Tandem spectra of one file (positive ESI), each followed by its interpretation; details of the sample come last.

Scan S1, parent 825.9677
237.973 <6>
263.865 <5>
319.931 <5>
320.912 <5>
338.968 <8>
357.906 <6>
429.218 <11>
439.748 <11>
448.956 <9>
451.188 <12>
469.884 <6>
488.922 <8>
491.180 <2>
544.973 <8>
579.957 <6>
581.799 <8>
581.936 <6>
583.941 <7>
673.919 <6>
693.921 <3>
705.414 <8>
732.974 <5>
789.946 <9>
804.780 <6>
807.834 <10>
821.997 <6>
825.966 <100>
Losses from the precursor: 2 H2O to 789.946, C5H8O4 to 693.921. Formula: undetermined. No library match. It comes off at 4.7 min.

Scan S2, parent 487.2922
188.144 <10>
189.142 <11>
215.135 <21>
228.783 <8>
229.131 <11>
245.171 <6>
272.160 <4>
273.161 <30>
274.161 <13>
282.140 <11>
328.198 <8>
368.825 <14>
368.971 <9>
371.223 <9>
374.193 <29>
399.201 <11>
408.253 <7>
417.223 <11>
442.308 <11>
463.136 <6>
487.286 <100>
Likely formula C26H38N4O5 ([M+H]+, ion C26H39N4O5+). This scan alone may not settle the call. Estimated probability 0.72. It comes off at 3.8 min.
Assigned peaks: 487.286 = C26H39N4O5+ precursor; 399.201 = C21H27N4O4+ (loss of C5H12O); 374.193 = C21H28NO5+; 274.161 = C13H24NO5+; 273.161 = C16H21N2O2+; 272.160 = C12H22N3O4+; 188.144 = C13H18N+

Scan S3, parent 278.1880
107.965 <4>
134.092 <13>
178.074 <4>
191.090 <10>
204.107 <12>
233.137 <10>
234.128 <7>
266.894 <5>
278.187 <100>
Ion formula C20H24N+; adduct and structure open. This scan alone may not settle the call. It comes off at 4.2 min.

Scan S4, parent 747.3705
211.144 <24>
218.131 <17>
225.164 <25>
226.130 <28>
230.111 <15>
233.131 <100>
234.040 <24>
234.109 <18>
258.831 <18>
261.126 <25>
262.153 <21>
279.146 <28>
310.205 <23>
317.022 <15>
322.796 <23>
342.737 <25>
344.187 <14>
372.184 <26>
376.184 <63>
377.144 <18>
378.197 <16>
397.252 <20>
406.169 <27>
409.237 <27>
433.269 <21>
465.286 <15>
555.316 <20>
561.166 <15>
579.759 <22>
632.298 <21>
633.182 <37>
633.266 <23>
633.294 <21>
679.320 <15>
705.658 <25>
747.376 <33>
Likely formula C39H50N6O9 ([M+H]+, ion C39H51N6O9+). This scan alone may not settle the call. Estimated probability 0.87. It comes off at 3.7 min.
Assigned peaks: 747.376 = C39H51N6O9+ precursor; 679.320 = C38H43N6O6+ (loss of CH8O3); 632.298 = C35H42N3O8+; 561.166 = C27H25N6O8+; 310.205 = C11H28N5O5+; 262.153 = C14H20N3O2+; 261.126 = C19H17O+; 233.131 = C18H17+; 211.144 = C11H19N2O2+

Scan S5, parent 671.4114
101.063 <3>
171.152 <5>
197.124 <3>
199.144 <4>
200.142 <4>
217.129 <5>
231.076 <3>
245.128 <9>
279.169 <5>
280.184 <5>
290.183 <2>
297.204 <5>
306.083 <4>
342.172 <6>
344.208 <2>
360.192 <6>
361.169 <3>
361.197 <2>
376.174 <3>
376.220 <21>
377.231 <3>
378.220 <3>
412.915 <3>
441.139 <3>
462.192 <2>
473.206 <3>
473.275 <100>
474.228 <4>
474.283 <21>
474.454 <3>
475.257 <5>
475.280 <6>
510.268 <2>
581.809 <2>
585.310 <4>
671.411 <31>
[M+H]+ of C35H54N6O7; a weak lead is CC(C)CC(NC(=O)C(Cc1ccccc1)NC(=O)C1CCCN1C(=O)C1CCCN1C(=O)C(NC(=O)C(N)C(C)C)C(C)C)C(=O)O or something close to it. Likely class: Polypeptides. Estimated probability 0.54. It comes off at 3.6 min.
Candidates for C35H54N6O7 [M+H]+, with the chance of each: CC(C)CC(NC(=O)C(Cc1ccccc1)NC(=O)C1CCCN1C(=O)C1CCCN1C(=O)C(NC(=O)C(N)C(C)C)C(C)C)C(=O)O 54%; CCC(C)C(NC(=O)C(Cc1ccccc1)NC(=O)C1CCCN1C(=O)C1CCCN1C(=O)C(NC(=O)C(N)C(C)C)C(C)C)C(=O)O (in silico) 5%; not listed 41%
Assigned peaks: 671.411 = C35H55N6O7+ precursor; 475.257 = C24H35N4O6+; 474.283 = C27H40NO6+; 474.228 = C23H32N5O6+; 280.184 = C11H26N3O5+; 279.169 = C15H23N2O3+; 245.128 = C14H17N2O2+; 217.129 = C8H17N4O3+; 199.144 = C10H19N2O2+

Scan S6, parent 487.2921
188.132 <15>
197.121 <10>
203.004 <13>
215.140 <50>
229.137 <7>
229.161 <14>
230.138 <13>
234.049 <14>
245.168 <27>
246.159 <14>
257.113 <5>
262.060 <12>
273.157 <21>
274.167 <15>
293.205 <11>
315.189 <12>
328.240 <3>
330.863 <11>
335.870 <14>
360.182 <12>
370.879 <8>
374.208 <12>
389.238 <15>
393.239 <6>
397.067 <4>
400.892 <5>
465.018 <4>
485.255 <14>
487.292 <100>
Tentative composition C26H39N4O5+. This scan alone may not settle the call. Estimated probability 0.73. It comes off at 3.7 min.
Assigned peaks: 487.292 = C26H39N4O5+ precursor; 393.239 = C21H33N2O5+ (loss of C5H6N2); 389.238 = C22H33N2O4+ (loss of C4H6N2O); 328.240 = C20H30N3O+; 315.189 = C15H27N2O5+; 293.205 = C13H29N2O5+; 262.060 = C15H8N3O2+; 257.113 = C11H17N2O5+; 246.159 = C14H20N3O+; 234.049 = C10H8N3O4+; 230.138 = C11H20NO4+; 215.140 = C10H19N2O3+

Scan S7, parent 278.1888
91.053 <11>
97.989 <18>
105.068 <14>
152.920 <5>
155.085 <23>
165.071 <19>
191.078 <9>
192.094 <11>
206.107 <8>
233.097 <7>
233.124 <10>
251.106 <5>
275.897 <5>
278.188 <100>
Ion formula C20H24N+; adduct and structure open. This scan alone may not settle the call. It comes off at 4.2 min.

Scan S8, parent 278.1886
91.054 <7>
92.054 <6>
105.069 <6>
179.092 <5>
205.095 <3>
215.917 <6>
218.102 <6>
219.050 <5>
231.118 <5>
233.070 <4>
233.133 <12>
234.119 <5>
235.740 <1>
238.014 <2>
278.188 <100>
Ion formula C20H24N+; adduct and structure open. It comes off at 4.2 min.

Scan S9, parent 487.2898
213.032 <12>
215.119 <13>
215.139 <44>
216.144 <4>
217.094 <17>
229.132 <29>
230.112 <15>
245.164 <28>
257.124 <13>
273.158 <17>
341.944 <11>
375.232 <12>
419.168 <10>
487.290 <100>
Likely formula C26H38N4O5 ([M+H]+, ion C26H39N4O5+). This scan alone may not settle the call. Estimated probability 0.72. It comes off at 3.8 min.
Assigned peaks: 487.290 = C26H39N4O5+ precursor; 273.158 = C16H21N2O2+; 257.124 = C10H17N4O4+; 245.164 = C15H21N2O+; 230.112 = C9H16N3O4+; 229.132 = C14H17N2O+; 217.094 = C7H13N4O4+; 215.139 = C10H19N2O3+; 215.119 = C13H15N2O+

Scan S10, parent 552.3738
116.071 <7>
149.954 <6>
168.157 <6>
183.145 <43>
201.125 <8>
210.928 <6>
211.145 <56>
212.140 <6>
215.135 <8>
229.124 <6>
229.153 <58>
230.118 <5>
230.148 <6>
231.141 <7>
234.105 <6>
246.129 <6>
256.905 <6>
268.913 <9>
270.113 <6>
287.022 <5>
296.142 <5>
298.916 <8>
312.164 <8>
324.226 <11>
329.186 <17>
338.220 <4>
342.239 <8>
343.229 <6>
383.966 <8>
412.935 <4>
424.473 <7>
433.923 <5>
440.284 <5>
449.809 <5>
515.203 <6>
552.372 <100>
Tentative composition C28H50N5O6+. Estimated probability 0.58. It comes off at 3.5 min.
Candidates for C28H49N5O6 [M+H]+, with the chance of each: CCC(C)C(N)C(=O)N1CCCC1C(=O)NC(C(=O)N1CCCC1C(=O)NC(C(=O)O)C(C)CC)C(C)CC (in silico) 11%; CC(C)CC(N)C(=O)N1CCCC1C(=O)NC(CC(C)C)C(=O)N1CCCC1C(=O)NC(CC(C)C)C(=O)O 3%; not listed 86%
Assigned peaks: 552.372 = C28H50N5O6+ precursor; 440.284 = C21H38N5O5+; 338.220 = C16H28N5O3+; 312.164 = C13H22N5O4+; 296.142 = C22H18N+; 270.113 = C16H16NO3+; 246.129 = C18H16N+; 234.105 = C8H16N3O5+; 230.148 = C10H20N3O3+; 230.118 = C14H16NO2+; 229.153 = C11H21N2O3+; 211.145 = C11H19N2O2+; 116.071 = C5H10NO2+

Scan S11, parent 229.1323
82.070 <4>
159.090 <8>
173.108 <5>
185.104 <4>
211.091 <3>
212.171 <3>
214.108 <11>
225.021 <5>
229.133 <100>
Tentative composition C14H17N2O+. Estimated probability 0.69. It comes off at 4.1 min.
Candidates for C14H16N2O [M+H]+, with the chance of each: 7-methoxy-1,2,3,4-tetrahydroacridin-9-amine, COc1ccc2nc3c(c(N)c2c1)CCCC3 20%; 6-methoxy-1,9-dimethyl-5,8-dihydropyrido[3,4-b]indole, COC1=CCc2c(c3ccnc(C)c3n2C)C1 5%; Cc1cc2c(nc1C)NC1=C(C2)C(=O)CCC1 3%; not listed 72%
Assigned peaks: 229.133 = C14H17N2O+ precursor; 173.108 = C11H13N2+ (loss of C3H4O); 159.090 = C10H11N2+ (loss of C4H6O)

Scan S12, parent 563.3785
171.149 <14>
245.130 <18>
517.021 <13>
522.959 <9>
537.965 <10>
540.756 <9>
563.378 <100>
Tentative composition C27H56NaO10+. Another ion of the same compound would help confirm this. It comes off at 4.8 min.

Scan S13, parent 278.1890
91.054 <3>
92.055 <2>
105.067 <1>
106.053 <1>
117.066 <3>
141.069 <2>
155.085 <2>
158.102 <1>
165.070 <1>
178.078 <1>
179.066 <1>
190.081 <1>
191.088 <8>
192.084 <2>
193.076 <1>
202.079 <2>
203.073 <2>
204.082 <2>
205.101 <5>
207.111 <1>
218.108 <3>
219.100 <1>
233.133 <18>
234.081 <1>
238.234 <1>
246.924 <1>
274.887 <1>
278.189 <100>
Ion formula C20H24N+; adduct and structure open. This scan alone may not settle the call. Estimated probability 0.97. It comes off at 4.2 min.
Assigned peaks: 278.189 = C20H24N+ precursor; 233.133 = C18H17+ (loss of C2H7N); 205.101 = C16H13+ (loss of C4H11N); 165.070 = C13H9+; 155.085 = C12H11+; 141.069 = C11H9+; 91.054 = C7H7+

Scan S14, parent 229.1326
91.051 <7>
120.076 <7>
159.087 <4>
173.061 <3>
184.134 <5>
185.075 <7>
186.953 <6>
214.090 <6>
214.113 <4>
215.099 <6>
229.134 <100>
Ion formula C14H17N2O+; adduct and structure open. This scan alone may not settle the call. It comes off at 4.1 min.

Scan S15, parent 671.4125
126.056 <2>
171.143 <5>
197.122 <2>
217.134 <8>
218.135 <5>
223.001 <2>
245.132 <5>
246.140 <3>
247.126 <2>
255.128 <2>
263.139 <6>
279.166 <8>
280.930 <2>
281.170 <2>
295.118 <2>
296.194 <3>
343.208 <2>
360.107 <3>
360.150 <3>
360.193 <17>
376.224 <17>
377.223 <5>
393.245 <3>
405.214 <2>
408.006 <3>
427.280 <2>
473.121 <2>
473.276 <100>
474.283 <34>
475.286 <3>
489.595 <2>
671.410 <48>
[M+H]+ of C35H54N6O7; a weak lead is CC(C)CC(NC(=O)C(Cc1ccccc1)NC(=O)C1CCCN1C(=O)C1CCCN1C(=O)C(NC(=O)C(N)C(C)C)C(C)C)C(=O)O or something close to it. Estimated probability 0.56. It comes off at 3.6 min.
Candidates for C35H54N6O7 [M+H]+, with the chance of each: CC(C)CC(NC(=O)C(Cc1ccccc1)NC(=O)C1CCCN1C(=O)C1CCCN1C(=O)C(NC(=O)C(N)C(C)C)C(C)C)C(=O)O 56%; CCC(C)C(NC(=O)C(Cc1ccccc1)NC(=O)C1CCCN1C(=O)C1CCCN1C(=O)C(NC(=O)C(N)C(C)C)C(C)C)C(=O)O (in silico) 5%; not listed 39%
Assigned peaks: 671.410 = C35H55N6O7+ precursor; 474.283 = C27H40NO6+; 473.276 = C25H37N4O5+; 279.166 = C10H23N4O5+; 245.132 = C19H17+; 217.134 = C13H17N2O+

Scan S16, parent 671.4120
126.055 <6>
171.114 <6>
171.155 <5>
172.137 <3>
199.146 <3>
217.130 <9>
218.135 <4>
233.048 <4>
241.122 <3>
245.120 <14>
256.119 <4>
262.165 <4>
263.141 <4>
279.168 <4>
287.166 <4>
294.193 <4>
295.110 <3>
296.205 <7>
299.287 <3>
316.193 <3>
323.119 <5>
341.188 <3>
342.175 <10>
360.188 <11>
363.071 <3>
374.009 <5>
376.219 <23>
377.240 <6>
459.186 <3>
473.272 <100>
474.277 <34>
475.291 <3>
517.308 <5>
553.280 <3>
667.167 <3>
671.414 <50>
[M+H]+ of C35H54N6O7; a weak lead is CC(C)CC(NC(=O)C(Cc1ccccc1)NC(=O)C1CCCN1C(=O)C1CCCN1C(=O)C(NC(=O)C(N)C(C)C)C(C)C)C(=O)O or something close to it. Likely class: Polypeptides. This scan alone may not settle the call. Estimated probability 0.52. It comes off at 3.6 min.
Candidates for C35H54N6O7 [M+H]+, with the chance of each: CC(C)CC(NC(=O)C(Cc1ccccc1)NC(=O)C1CCCN1C(=O)C1CCCN1C(=O)C(NC(=O)C(N)C(C)C)C(C)C)C(=O)O 52%; CCC(C)C(NC(=O)C(Cc1ccccc1)NC(=O)C1CCCN1C(=O)C1CCCN1C(=O)C(NC(=O)C(N)C(C)C)C(C)C)C(=O)O (in silico) 4%; not listed 44%
Assigned peaks: 671.414 = C35H55N6O7+ precursor; 342.175 = C14H24N5O5+; 323.119 = C22H15N2O+; 171.114 = C8H15N2O2+; 126.055 = C6H8NO2+

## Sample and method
Species: Staphylococcus aureus
Acquired on: maXis
Clinical group: atopic dermatitis
Material: bacterial isolate extract
Extract: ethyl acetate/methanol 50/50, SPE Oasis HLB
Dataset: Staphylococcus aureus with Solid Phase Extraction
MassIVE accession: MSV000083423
